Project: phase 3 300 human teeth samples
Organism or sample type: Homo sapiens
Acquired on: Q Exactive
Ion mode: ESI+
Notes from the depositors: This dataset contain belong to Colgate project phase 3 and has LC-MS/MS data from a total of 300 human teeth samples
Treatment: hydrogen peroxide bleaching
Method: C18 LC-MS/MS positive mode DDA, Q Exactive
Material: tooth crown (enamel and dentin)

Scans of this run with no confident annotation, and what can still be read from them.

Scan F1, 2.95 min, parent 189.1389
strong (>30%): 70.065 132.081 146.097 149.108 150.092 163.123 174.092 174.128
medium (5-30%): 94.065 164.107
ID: Best ion formula, uncertain: C12H17N2+.
Annotated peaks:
163.123 = C10H15N2+ (C2H2 lost)
149.108 = C9H13N2+ (C3H4 lost)
146.097 = C10H12N+ (C2H5N lost)
132.081 = C9H10N+ (C3H7N lost)
94.065 = C6H8N+ (C6H9N lost)
70.065 = C4H8N+

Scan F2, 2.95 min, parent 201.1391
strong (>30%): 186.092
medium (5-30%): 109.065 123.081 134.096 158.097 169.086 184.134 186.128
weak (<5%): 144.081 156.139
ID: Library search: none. Formula: undetermined. Low-mass fragments fit 158.097 C11H12N+, 134.096 C9H12N+.

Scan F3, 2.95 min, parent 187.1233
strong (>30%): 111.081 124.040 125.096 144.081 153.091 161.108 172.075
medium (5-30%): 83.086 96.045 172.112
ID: Composition C12H15N2+; not identified further. A better scan would help confirm this. Much of the strong signal is not assigned to this ion.
